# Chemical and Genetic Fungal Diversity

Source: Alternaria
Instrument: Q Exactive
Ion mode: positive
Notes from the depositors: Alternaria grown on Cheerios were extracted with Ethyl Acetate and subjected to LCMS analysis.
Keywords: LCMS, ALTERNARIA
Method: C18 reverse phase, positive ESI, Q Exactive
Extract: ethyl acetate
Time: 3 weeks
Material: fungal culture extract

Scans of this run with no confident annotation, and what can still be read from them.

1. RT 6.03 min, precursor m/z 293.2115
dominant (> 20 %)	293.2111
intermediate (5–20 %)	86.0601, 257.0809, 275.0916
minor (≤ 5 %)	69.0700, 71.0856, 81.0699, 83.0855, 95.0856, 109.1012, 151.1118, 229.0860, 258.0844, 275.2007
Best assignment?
Composition C18H29O3+; not identified further.

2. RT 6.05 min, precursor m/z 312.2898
dominant (> 20 %)	86.0601 [C4H8NO+], 95.0856 [C7H11+], 294.2792 [C19H36NO+]
intermediate (5–20 %)	67.0544 [C5H7+], 69.0700 [C5H9+], 81.0699 [C6H9+], 83.0856 [C6H11+], 97.1013 [C7H13+], 105.0700 [C8H9+], 109.1013 [C8H13+], 264.2687 [C18H34N+], 276.2686 [C19H34N+], 294.2151, 295.2824
Best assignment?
Tentatively the lipid SPB 19:2;O2 (C19H37NO2, [M+H]+). Confidence 0.88.

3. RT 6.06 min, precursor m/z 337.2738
dominant (> 20 %)	67.0544 [C5H7+], 81.0700 [C6H9+], 95.0856 [C7H11+], 109.1013 [C8H13+], 337.2737 [precursor]
intermediate (5–20 %)	55.0546 [C4H7+], 57.0338 [C3H5O+], 69.0700 [C5H9+], 83.0855 [C6H11+], 93.0700 [C7H9+], 97.1012 [C7H13+], 123.1168 [C9H15+], 161.1325 [C12H17+], 200.0919
Best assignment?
Tentatively the lipid MG 18:2 (C21H38O4, [M+H-H2O]+). Confidence 0.69.

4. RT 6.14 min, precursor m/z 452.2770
dominant (> 20 %)	452.2779 [precursor]
intermediate (5–20 %)	236.0895 [C10H15NNaO4+], 257.1878 [C16H26NaO+], 434.2671 [C26H37NNaO3+]
minor (≤ 5 %)	81.0699 [C6H9+], 86.0964 [C5H12N+], 95.0856 [C7H11+], 109.1013 [C8H13+], 121.1015 [C9H13+], 245.1901 [C17H25O+], 380.2202 [C22H31NNaO3+], 391.2457, 410.1931, 435.2688
What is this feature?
[M+Na]+ of C26H39NO4; probably Antibiotic PF 1052, CCC(C)C1C(=O)C(=C(O)C2C3C(C)CC(C)CC3C=CC2C2(C)OC2C)C(=O)N1C or a near isomer. Confidence 0.79.
Structure candidates for C26H39NO4 [M+Na]+, most likely first: Antibiotic PF 1052, CCC(C)C1C(=O)C(=C(O)C2C3C(C)CC(C)CC3C=CC2C2(C)OC2C)C(=O)N1C, p=0.40 | C=C(C(C)O)C1C=CC2CC(C)CC(C)C2C1C(O)=C1C(=O)C(C(C)CC)N(C)C1=O, p=0.04 | Myceliothermophin F, CC=C(C)C1C(C)=CC2(C)CC(C)(O)CCC2C1C(=O)C1=CC(O)(CC(C)C)NC1=O, p=0.03 | other, p=0.53

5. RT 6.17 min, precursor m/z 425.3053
dominant (> 20 %)	107.0856 [C8H11+], 121.1013 [C9H13+], 171.0805 [C12H11O+], 173.0962 [C12H13O+], 213.1638 [C16H21+], 214.1074, 231.1745 [C16H23O+], 389.2845 [C28H37O+], 408.2531, 425.3096 [precursor]
intermediate (5–20 %)	93.0700 [C7H9+], 95.0856 [C7H11+], 340.2274, 407.2979
Which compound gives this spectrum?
Composition C28H41O3+; not identified further. This scan alone may not settle the call. Confidence 0.97.

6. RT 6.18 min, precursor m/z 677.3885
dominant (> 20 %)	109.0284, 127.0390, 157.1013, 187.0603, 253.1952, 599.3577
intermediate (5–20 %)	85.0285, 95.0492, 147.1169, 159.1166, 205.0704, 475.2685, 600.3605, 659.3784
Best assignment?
Neutral losses: H2O to 659.3784. Ranked ion formulas (unconfirmed): C37H57O11+, score 0.84. Top candidate: [M+H]+ of C37H56O11. Assuming C37H57O11+: main product ions: 659.3784 C37H55O10+, 599.3577 C35H51O8+, 475.2685 C27H39O7+, 253.1952 C19H25+, 205.0704 C8H13O6+, 187.0603 C8H11O5+, 159.1166 C12H15+, 157.1013 C12H13+, 147.1169 C11H15+, 127.0390 C6H7O3+, 109.0284 C6H5O2+, 95.0492 C6H7O+, 85.0285 C4H5O2+.

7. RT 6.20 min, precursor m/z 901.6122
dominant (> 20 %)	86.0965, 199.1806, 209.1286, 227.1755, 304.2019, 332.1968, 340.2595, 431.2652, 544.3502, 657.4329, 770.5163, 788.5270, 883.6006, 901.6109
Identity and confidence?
Neutral losses: H2O to 883.6006. Small ions: 86.0965 C5H12N+. Possible markers: 86.0965 (leucine or isoleucine immonium).

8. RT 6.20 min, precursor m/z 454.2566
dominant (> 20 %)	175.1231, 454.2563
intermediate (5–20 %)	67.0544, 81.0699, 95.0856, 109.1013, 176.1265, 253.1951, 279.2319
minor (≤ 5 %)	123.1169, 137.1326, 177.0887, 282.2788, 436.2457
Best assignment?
Best ion formula, uncertain: C25H37NNaO5+. This ion alone may not settle the call.

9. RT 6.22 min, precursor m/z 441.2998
dominant (> 20 %)	59.0495 [C3H7O+], 69.0700 [C5H9+], 81.0700 [C6H9+], 95.0856 [C7H11+], 115.1118 [C7H15O+], 173.0962 [C12H13O+], 173.1537 [C10H21O2+], 177.0885, 207.0991, 267.1745 [C19H23O+], 325.1778, 441.3064
intermediate (5–20 %)	57.0702 [C4H9+], 423.2953
Identity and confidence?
Best ion formula, uncertain: C28H41O4+. Confidence 0.77.

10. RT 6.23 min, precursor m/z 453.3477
dominant (> 20 %)	175.1231 [C11H15N2+]
intermediate (5–20 %)	67.0544 [C5H7+], 81.0699 [C6H9+], 95.0856 [C7H11+], 109.1013 [C8H13+], 176.1266, 279.2318 [C18H31O2+]
minor (≤ 5 %)	123.1169 [C9H15+], 137.1326 [C10H17+], 453.3467 [precursor]
Which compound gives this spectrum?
Best ion formula, uncertain: C29H45N2O2+. Confidence 0.82.

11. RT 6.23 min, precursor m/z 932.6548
dominant (> 20 %)	86.0965 [C5H12N+], 199.1806 [C11H23N2O+], 227.1755 [C12H23N2O2+], 350.2074 [C18H28N3O4+], 417.2861, 445.2809, 463.2917, 576.3753 [C30H50N5O6+], 689.4583, 784.5317, 802.5431 [C42H72N7O8+], 897.6165 [C48H81N8O8+], 915.6268 [C48H83N8O9+], 916.6302
Best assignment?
Best ion formula, uncertain: C48H86N9O9+. Confidence 0.79.

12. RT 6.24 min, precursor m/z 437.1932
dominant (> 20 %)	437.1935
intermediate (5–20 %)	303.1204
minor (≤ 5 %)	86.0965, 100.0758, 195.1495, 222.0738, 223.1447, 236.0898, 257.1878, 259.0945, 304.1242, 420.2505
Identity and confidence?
Small ions: 100.0758 C5H10NO+, 86.0965 C5H12N+. Possible markers: 86.0965 (leucine or isoleucine immonium).

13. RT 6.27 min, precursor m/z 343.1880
dominant (> 20 %)	299.1982 [C18H28NaO2+], 343.1878 [precursor]
intermediate (5–20 %)	300.2016
minor (≤ 5 %)	109.1013, 163.0753 [C10H11O2+], 340.2245
What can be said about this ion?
C19H28NaO4+; most likely C19H28O4 as [M+Na]+. No structure assigned. Confidence 0.76.

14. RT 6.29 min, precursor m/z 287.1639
dominant (> 20 %)	105.0700 [C8H9+], 113.0597 [C6H9O2+], 269.0810
intermediate (5–20 %)	107.0492 [C7H7O+], 123.0805 [C8H11O+], 147.0805 [C10H11O+], 165.0911 [C10H13O2+], 227.1795
minor (≤ 5 %)	106.0733
What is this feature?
C18H23O3+; most likely C18H22O3 as [M+H]+. No structure assigned. Confidence 0.78.

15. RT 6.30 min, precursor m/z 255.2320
dominant (> 20 %)	57.0702 [C4H9+], 69.0700 [C5H9+], 71.0856 [C5H11+], 81.0699 [C6H9+], 83.0856 [C6H11+], 93.0699 [C7H9+], 95.0856 [C7H11+], 97.1012 [C7H13+], 107.0856 [C8H11+], 121.1012 [C9H13+], 135.1169 [C10H15+], 149.0962, 167.1068, 219.2109 [C16H27+]
Which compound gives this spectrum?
Composition C16H31O2+; not identified further. Confidence 1.00.

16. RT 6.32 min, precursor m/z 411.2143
dominant (> 20 %)	271.1671 [C16H24NaO2+], 411.2143 [precursor]
intermediate (5–20 %)	83.0104 [C2H4NaO2+], 105.0700 [C8H9+], 147.1169 [C11H15+], 163.0366 [C7H8NaO3+], 182.1178, 214.1075, 351.1933 [C21H28NaO3+], 394.2766
minor (≤ 5 %)	253.1951 [C19H25+], 269.1903 [C19H25O+], 272.1706, 350.2555
Which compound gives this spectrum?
C23H32NaO5+; most likely C23H32O5 as [M+Na]+. No structure assigned. Confidence 0.88.
Structure candidates for C23H32O5 [M+Na]+, most likely first: Tricycloalternarene b, CC(=O)OCC(C)=CCCC(C)C1=CCC2(C)OC3=C(CC12)C(=O)C(O)CC3, p=0.10 | other, p=0.90

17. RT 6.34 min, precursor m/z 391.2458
dominant (> 20 %)	149.0234 [C8H5O3+], 391.2455 [precursor]
intermediate (5–20 %)	71.0856 [C5H11+], 167.0339 [C8H7O4+]
minor (≤ 5 %)	57.0702 [C4H9+], 109.1012 [C8H13+], 150.0266, 177.0885, 330.2141
Annotation?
C21H36NaO5+; most likely C21H36O5 as [M+Na]+. No structure assigned. This scan alone may not settle the call. Confidence 0.89.

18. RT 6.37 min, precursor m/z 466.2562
dominant (> 20 %)	177.0883 [C9H14NaO2+], 207.0993 [C10H16NaO3+], 255.1718 [C16H24NaO+], 448.2444, 466.2548 [precursor]
intermediate (5–20 %)	107.0853 [C8H11+], 109.1014 [C8H13+], 170.1177 [C9H16NO2+], 214.1073 [C10H16NO4+], 239.1243, 252.0839 [C10H15NNaO5+], 394.1983 [C22H29NNaO4+], 433.2771, 447.2957
Which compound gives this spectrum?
C26H37NNaO5+; most likely C26H37NO5 as [M+Na]+. No structure assigned. Confidence 0.71.

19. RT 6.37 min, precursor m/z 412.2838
dominant (> 20 %)	182.1176 [C10H16NO2+], 214.1073, 412.2843 [precursor]
intermediate (5–20 %)	170.1176 [C9H16NO2+], 225.1638 [C17H21+], 316.2266 [C20H30NO2+], 355.2139 [C22H29NO3+•], 394.2740 [C26H36NO2+]
minor (≤ 5 %)	119.0855 [C9H11+], 196.0967 [C10H14NO3+], 196.1333 [C11H18NO2+], 213.1637 [C16H21+], 243.1742 [C17H23O+], 324.1701
Annotation?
Composition C26H38NO3+; not identified further. Likely class: Prenol lipids. Confidence 0.99.

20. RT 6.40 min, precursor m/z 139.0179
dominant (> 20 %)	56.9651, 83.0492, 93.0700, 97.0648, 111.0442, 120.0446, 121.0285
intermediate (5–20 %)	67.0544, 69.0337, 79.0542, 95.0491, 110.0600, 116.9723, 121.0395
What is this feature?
Likely calcium adduct ion: CaC4H7N2O+. This scan alone may not settle the call. Confidence 0.77.

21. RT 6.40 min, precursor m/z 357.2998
dominant (> 20 %)	69.0700 [C5H9+], 81.0699 [C6H9+], 83.0855 [C6H11+], 95.0856 [C7H11+], 121.1012 [C9H13+], 135.1169 [C10H15+], 170.1176, 214.1074, 247.2421 [C18H31+], 265.2527 [C18H33O+], 339.2892 [C21H39O3+], 340.2270
intermediate (5–20 %)	109.1012 [C8H13+], 163.1481 [C12H19+]
Which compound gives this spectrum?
Composition C21H41O4+; not identified further. Likely class: Glycerolipids. Confidence 1.00.

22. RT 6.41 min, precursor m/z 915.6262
dominant (> 20 %)	86.0965 [C5H12N+], 199.1806 [C11H23N2O+], 227.1755 [C12H23N2O2+], 267.2432 [C16H31N2O+], 304.2018 [C17H26N3O2+], 332.1968 [C18H26N3O3+], 340.2593 [C18H34N3O3+], 445.2808, 558.3649, 671.4490 [C36H59N6O6+], 784.5316 [C42H70N7O7+], 802.5422 [C42H72N7O8+], 897.6164 [C48H81N8O8+], 915.6273 [precursor]
Identity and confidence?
C48H83N8O9+; most likely C48H82N8O9 as [M+H]+. No structure assigned. This scan alone may not settle the call. Confidence 0.70.

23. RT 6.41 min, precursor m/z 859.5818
dominant (> 20 %)	170.1176 [C9H16NO2+], 214.1074 [C10H16NO4+], 412.2845 [C26H38NO3+], 430.2949 [C26H40NO4+]
intermediate (5–20 %)	161.1325 [C12H17+], 163.1482 [C12H19+], 182.1176 [C10H16NO2+], 316.2271 [C20H30NO2+], 340.2268 [C22H30NO2+], 358.2376 [C22H32NO3+], 388.2843 [C24H38NO3+], 394.2738 [C26H36NO2+], 413.2879, 431.2991
What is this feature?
Best ion formula, uncertain: C52H79N2O8+. This ion alone may not settle the call. Confidence 0.90.

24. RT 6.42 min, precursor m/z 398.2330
dominant (> 20 %)	84.0444 [C4H6NO+], 102.0550 [C4H8NO2+], 152.0342 [C7H6NO3+], 170.0448 [C7H8NO4+], 173.1326 [C13H17+], 188.0554, 229.1951 [C17H25+]
intermediate (5–20 %)	159.1169 [C12H15+], 201.1639 [C15H21+], 227.1795 [C17H23+], 296.2947, 330.1699 [C19H24NO4+], 380.2215 [C24H30NO3+], 398.2317 [precursor]
Identity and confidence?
C24H32NO4+; most likely C24H31NO4 as [M+H]+. No structure assigned. Likely class: Pyrrolines. Confidence 0.93.
Structure candidates for C24H31NO4 [M+H]+, most likely first: Altercrasin E, CC=CC1C=C2C=CC3CC(C)CCC3C2(C)C(=O)C12C(=O)NC(C(C)O)C2=O, p=0.15 | CC=CC=CC1C=CC2CC(C)C=CC2C1(C)C(O)=C1C(=O)NC(C(C)O)C1=O (in silico), p=0.10 | other, p=0.75

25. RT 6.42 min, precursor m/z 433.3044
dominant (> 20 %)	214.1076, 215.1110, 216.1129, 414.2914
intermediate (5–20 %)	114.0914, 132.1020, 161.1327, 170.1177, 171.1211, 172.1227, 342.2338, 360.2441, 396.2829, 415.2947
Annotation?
Small ions: 170.1177 C9H16NO2+, 161.1327 C12H17+, 132.1020 C6H14NO2+, 114.0914 C6H12NO+.

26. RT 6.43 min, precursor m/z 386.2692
dominant (> 20 %)	170.1177 [C9H16NO2+], 173.1326 [C13H17+], 196.1335 [C11H18NO2+], 214.1076, 368.2586 [C24H34NO2+], 386.2690 [precursor]
intermediate (5–20 %)	95.0856 [C7H11+], 175.1483 [C13H19+], 182.1178 [C10H16NO2+], 191.1796 [C14H23+], 196.0968 [C10H14NO3+], 199.1483 [C15H19+], 215.1110, 369.2616
Best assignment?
C24H36NO3+; most likely C24H35NO3 as [M+H]+. No structure assigned. Confidence 0.92.

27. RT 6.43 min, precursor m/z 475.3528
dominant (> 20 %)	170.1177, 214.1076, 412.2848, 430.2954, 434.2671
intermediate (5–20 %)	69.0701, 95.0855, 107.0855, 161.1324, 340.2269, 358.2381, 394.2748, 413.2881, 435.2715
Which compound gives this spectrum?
Neutral losses: C2H7N to 430.2954. Small ions: 170.1177 C9H16NO2+, 161.1324 C12H17+, 107.0855 C8H11+, 95.0855 C7H11+, 69.0701 C5H9+.

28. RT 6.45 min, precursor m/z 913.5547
dominant (> 20 %)	450.2614 [C26H37NNaO4+], 468.2717 [C26H39NNaO5+]
intermediate (5–20 %)	218.0788 [C10H13NNaO3+], 451.2646, 469.2750
minor (≤ 5 %)	234.0737
What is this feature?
Best ion formula, uncertain: C52H78N2NaO10+. Confidence 0.83.

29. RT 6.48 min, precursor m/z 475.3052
dominant (> 20 %)	69.0700 [C5H9+], 83.0855 [C6H11+], 107.0856 [C8H11+], 147.1169 [C11H15+], 170.1176, 179.1068 [C11H15O2+], 191.1068 [C12H15O2+], 214.1075, 303.2318 [C20H31O2+], 412.2845, 430.2952, 434.2669 [C25H38O6+•], 457.2937 [C28H41O5+], 475.3057 [precursor]
Which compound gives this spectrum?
Best ion formula, uncertain: C28H43O6+. Confidence 0.84.
